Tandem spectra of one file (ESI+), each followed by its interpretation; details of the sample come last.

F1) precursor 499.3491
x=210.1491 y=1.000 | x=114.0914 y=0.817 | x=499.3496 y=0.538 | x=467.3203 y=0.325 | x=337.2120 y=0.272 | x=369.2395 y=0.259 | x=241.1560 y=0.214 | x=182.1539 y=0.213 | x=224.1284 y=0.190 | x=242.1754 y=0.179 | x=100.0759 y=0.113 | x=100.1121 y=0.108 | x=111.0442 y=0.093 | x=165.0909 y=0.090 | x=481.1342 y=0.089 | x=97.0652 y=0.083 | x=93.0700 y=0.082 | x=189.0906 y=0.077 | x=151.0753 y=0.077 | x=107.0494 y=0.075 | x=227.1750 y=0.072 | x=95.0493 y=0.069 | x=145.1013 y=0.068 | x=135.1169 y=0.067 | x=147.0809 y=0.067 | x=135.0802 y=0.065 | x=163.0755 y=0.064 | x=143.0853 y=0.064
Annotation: Low-mass fragments fit 145.1013 C11H13+, 143.0853 C11H11+, 135.1169 C10H15+, 111.0442 C6H7O2+, 107.0494 C7H7O+, 100.1121 C6H14N+, 100.0759 C5H10NO+, 97.0652 C6H9O+, 95.0493 C6H7O+, 93.0700 C7H9+. RT = 308 s

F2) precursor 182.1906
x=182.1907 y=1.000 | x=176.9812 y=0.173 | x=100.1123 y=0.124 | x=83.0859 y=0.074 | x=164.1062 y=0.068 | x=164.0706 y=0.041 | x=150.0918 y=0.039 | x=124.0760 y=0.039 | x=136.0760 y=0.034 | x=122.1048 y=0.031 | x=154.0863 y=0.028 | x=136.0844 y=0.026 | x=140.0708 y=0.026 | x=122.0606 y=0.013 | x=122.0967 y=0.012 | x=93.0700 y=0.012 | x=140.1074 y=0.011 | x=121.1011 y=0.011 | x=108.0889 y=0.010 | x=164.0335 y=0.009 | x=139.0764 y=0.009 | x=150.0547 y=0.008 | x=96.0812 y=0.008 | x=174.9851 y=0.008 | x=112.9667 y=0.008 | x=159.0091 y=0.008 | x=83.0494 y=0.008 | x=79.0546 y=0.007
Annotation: Low-mass fragments fit 100.1123 C6H14N+, 83.0859 C6H11+. RT = 282 s

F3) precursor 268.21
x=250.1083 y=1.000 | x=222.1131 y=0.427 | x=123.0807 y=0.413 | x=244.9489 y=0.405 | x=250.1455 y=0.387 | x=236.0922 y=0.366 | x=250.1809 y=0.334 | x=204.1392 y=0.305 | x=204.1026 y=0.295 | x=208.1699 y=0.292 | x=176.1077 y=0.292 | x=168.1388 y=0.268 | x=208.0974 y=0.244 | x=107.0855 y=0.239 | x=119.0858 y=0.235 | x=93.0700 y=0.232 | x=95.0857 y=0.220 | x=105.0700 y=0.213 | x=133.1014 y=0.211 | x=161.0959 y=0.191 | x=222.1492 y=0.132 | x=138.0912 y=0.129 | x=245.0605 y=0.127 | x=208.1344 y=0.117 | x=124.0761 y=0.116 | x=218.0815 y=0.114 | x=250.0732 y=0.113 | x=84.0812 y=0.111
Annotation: Low-mass fragments fit 107.0855 C8H11+, 95.0857 C7H11+, 93.0700 C7H9+, 84.0812 C5H10N+. RT = 225 s

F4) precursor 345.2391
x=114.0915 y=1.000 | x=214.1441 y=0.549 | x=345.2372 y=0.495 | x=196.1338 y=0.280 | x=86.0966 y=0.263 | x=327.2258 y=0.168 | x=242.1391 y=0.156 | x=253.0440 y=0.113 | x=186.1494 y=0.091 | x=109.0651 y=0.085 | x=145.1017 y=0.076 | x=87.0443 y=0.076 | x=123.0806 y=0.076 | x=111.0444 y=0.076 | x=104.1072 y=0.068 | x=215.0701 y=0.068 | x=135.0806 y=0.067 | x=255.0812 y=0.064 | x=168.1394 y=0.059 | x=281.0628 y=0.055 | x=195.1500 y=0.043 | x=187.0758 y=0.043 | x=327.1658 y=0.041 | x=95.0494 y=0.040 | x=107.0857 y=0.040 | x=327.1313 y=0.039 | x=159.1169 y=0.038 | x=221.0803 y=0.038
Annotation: Low-mass fragments fit 168.1394 C10H18NO+, 145.1017 C11H13+, 111.0444 C6H7O2+, 109.0651 C7H9O+, 104.1072 C5H14NO+, 87.0443 C4H7O2+, 86.0966 C5H12N+. Commonly read as 86.0966 (leucine or isoleucine immonium), though other structures fit. RT = 241 s

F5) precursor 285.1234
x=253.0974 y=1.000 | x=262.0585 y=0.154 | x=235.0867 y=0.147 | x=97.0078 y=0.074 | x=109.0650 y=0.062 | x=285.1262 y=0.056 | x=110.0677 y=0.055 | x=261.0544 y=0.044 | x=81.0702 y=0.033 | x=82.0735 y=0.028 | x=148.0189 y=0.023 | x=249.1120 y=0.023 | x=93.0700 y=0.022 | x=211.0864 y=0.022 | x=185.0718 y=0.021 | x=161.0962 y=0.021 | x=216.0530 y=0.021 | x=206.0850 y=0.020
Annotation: Low-mass fragments fit 109.0650 C7H9O+. RT = 269 s

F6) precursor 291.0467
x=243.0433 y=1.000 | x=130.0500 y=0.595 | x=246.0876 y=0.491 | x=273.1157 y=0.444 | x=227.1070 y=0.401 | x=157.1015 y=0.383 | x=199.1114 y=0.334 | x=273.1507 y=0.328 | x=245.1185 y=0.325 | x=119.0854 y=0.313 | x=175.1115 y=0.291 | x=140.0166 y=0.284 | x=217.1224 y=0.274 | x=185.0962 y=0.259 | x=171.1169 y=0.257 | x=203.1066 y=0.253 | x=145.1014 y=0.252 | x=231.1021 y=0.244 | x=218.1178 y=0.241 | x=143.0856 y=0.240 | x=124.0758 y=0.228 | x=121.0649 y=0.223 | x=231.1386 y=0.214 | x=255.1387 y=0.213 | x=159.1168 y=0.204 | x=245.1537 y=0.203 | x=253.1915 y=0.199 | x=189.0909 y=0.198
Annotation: Low-mass fragments fit 130.0500 C5H8NO3+. RT = 305 s

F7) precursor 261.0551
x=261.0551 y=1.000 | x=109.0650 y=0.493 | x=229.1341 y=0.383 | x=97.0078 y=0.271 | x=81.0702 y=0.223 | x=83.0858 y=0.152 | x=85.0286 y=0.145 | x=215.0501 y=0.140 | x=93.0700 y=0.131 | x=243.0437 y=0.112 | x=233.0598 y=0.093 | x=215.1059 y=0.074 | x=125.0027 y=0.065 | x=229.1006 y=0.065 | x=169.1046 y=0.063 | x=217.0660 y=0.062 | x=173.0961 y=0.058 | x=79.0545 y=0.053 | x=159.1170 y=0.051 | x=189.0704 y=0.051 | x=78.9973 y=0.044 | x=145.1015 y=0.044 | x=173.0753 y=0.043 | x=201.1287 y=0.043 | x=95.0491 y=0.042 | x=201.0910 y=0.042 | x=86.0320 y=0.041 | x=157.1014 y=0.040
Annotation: Low-mass fragments fit 109.0650 C7H9O+, 93.0700 C7H9+, 85.0286 C4H5O2+, 83.0858 C6H11+, 81.0702 C6H9+, 79.0545 C6H7+. RT = 271 s

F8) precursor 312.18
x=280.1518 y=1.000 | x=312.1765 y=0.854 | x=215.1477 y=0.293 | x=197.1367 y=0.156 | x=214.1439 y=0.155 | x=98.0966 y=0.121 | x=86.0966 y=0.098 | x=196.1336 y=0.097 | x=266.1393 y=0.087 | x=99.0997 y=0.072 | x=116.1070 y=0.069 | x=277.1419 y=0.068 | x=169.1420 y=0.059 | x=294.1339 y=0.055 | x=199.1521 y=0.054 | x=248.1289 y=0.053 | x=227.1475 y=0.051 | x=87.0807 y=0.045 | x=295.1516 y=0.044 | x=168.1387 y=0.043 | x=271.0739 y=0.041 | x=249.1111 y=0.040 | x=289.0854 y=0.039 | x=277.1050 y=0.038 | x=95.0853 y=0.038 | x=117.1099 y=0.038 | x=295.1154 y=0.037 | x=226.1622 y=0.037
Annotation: Low-mass fragments fit 98.0966 C6H12N+, 86.0966 C5H12N+. RT = 305 s

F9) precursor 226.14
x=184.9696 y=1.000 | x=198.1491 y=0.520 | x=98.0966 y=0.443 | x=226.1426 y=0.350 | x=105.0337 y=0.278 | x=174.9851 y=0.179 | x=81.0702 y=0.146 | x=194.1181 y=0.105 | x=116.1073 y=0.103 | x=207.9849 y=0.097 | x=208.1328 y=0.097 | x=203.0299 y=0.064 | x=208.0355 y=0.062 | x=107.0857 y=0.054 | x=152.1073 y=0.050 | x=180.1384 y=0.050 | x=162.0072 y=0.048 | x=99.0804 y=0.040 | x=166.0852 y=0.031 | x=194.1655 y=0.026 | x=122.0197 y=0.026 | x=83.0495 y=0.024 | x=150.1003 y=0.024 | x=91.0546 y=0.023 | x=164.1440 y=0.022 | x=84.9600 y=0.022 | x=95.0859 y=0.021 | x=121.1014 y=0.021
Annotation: Low-mass fragments fit 116.1073 C6H14NO+, 98.0966 C6H12N+. RT = 305 s

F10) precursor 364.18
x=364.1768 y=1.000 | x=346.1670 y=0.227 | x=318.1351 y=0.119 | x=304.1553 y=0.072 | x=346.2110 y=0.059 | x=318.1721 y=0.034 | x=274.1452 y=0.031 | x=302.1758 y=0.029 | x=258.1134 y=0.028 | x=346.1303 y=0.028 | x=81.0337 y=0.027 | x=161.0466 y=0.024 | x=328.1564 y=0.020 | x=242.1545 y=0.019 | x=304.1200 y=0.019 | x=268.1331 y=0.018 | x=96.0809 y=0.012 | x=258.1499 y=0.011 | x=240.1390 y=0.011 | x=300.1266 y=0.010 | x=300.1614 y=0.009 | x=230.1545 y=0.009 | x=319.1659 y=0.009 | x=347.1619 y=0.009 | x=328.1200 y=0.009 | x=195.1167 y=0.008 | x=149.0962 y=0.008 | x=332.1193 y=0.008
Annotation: Likely metal adduct ion. Confidence 0.66. RT = 228 s

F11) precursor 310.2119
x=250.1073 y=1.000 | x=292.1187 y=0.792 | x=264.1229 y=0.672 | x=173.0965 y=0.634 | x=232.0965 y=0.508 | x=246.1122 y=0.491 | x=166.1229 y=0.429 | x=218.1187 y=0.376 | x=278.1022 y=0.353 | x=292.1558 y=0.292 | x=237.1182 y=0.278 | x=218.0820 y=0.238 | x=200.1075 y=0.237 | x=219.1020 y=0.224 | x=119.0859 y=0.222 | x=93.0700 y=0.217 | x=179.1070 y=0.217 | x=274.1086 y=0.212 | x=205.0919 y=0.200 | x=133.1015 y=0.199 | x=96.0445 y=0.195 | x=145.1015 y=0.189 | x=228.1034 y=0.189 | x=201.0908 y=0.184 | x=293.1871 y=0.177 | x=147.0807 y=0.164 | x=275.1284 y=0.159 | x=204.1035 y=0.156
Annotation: Low-mass fragments fit 145.1015 C11H13+, 133.1015 C10H13+, 119.0859 C9H11+, 93.0700 C7H9+. RT = 259 s

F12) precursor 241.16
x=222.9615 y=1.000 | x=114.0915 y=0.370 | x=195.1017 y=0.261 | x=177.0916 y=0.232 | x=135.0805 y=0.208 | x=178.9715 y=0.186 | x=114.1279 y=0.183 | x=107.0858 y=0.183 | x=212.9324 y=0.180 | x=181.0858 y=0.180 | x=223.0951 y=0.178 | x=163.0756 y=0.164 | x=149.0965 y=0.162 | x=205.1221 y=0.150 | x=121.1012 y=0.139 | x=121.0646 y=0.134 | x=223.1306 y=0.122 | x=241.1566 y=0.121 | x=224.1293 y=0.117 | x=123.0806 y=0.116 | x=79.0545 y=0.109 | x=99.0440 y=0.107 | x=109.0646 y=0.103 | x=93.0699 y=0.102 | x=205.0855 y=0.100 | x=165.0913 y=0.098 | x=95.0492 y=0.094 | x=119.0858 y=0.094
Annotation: Low-mass fragments fit 149.0965 C10H13O+, 121.1012 C9H13+, 119.0858 C9H11+, 107.0858 C8H11+, 93.0699 C7H9+, 79.0545 C6H7+. RT = 233 s

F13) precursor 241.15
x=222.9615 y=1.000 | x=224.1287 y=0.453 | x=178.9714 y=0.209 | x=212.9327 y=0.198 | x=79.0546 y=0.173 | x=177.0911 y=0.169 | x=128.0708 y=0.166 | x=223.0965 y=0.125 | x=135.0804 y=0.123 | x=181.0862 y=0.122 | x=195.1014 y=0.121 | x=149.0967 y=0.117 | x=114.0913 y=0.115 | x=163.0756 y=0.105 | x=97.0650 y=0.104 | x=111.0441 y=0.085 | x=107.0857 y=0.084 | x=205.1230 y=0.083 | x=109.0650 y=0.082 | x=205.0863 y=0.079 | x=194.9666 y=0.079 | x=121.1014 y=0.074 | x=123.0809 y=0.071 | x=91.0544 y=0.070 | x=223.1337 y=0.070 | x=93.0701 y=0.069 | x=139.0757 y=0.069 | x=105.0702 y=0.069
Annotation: No confident match or formula. RT = 201 s

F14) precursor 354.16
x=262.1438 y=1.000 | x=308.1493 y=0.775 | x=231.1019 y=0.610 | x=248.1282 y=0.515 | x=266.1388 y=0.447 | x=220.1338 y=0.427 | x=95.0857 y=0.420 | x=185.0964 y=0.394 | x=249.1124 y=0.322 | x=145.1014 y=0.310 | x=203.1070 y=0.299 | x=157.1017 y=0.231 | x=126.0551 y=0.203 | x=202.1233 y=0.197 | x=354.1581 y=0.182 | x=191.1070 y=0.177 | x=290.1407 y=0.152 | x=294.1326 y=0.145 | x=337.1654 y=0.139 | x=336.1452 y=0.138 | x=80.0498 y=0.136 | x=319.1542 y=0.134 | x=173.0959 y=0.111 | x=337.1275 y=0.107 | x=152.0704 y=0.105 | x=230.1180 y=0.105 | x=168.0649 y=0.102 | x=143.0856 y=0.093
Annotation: Low-mass fragments fit 157.1017 C12H13+, 145.1014 C11H13+, 143.0856 C11H11+, 95.0857 C7H11+, 80.0498 C5H6N+. RT = 293 s

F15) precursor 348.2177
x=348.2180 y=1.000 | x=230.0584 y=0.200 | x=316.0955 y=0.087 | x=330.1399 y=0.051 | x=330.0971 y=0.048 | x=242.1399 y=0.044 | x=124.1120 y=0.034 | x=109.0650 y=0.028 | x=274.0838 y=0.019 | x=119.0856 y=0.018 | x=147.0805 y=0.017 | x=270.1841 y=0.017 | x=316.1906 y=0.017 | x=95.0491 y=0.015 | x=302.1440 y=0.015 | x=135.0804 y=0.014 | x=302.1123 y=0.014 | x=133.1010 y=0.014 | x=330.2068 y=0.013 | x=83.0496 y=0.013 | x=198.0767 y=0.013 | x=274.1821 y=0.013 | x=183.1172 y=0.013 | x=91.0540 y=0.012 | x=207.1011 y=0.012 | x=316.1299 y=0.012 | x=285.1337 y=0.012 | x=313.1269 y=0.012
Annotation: Low-mass fragments fit 133.1010 C10H13+, 124.1120 C8H14N+, 119.0856 C9H11+, 109.0650 C7H9O+, 91.0540 C7H7+, 83.0496 C5H7O+. RT = 241 s

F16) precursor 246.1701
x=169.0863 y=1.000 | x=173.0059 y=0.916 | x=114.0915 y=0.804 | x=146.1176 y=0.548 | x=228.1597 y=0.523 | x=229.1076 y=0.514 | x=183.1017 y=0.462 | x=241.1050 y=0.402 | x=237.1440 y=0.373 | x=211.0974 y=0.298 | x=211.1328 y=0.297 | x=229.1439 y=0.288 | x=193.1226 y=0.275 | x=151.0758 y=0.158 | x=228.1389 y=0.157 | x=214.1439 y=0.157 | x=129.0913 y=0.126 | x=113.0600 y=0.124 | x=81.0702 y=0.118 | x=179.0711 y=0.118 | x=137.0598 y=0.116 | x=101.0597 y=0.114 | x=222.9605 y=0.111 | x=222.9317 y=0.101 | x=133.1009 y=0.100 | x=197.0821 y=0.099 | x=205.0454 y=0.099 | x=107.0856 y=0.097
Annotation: Low-mass fragments fit 129.0913 C7H13O2+, 114.0915 C6H12NO+, 113.0600 C6H9O2+, 81.0702 C6H9+. RT = 262 s

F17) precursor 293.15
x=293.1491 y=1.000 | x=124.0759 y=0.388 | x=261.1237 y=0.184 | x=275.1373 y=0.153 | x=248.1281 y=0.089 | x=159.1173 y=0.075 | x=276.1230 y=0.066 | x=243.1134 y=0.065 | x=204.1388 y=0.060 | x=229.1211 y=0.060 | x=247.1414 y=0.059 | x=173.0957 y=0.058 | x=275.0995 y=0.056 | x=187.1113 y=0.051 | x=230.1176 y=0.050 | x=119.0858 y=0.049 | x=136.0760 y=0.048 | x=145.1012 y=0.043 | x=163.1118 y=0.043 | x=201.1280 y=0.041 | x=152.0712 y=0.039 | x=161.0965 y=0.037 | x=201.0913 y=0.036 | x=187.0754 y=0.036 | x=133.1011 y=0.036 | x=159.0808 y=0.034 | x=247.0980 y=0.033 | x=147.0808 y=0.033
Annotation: Low-mass fragments fit 159.1173 C12H15+, 152.0712 C8H10NO2+, 145.1012 C11H13+, 136.0760 C8H10NO+, 133.1011 C10H13+, 124.0759 C7H10NO+, 119.0858 C9H11+. RT = 239 s

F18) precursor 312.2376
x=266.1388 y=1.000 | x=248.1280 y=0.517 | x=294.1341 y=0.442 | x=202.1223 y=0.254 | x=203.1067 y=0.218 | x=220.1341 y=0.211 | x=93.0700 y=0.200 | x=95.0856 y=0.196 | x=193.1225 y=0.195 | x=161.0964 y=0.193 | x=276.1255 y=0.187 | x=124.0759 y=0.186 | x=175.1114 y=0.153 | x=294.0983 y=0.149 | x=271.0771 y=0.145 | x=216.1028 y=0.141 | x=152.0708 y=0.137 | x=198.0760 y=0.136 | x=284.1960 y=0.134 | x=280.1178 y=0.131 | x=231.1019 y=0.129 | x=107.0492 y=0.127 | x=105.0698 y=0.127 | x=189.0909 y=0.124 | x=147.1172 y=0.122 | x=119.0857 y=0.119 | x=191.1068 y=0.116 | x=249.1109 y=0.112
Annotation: Low-mass fragments fit 124.0759 C7H10NO+, 105.0698 C8H9+, 95.0856 C7H11+, 93.0700 C7H9+. RT = 249 s

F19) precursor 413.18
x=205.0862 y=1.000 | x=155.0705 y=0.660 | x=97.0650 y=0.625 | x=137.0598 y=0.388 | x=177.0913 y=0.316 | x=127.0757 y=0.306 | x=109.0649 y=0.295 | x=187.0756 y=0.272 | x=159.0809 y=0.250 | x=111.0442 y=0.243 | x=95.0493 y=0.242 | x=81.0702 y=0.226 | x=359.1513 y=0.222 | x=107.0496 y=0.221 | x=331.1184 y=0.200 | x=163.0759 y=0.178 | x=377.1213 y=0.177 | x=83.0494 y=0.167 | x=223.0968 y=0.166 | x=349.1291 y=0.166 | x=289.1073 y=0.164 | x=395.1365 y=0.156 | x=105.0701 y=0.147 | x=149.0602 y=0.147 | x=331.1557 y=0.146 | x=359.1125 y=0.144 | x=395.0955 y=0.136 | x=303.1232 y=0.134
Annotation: Low-mass fragments fit 155.0705 C8H11O3+, 127.0757 C7H11O2+, 111.0442 C6H7O2+, 109.0649 C7H9O+, 107.0496 C7H7O+, 105.0701 C8H9+, 97.0650 C6H9O+, 95.0493 C6H7O+, 83.0494 C5H7O+, 81.0702 C6H9+. RT = 225 s

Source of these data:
Species named by the depositors: Pseudonitzschia
Mass spectrometer: Q-Exactive
Study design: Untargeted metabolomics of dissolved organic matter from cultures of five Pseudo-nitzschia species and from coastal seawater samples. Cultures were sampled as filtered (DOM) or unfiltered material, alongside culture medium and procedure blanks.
Run details: extract: unfiltered; setting: coastal seawater site; material: coastal seawater dissolved organic matter
Project: Pseudonitzschia Metabolomes
Repository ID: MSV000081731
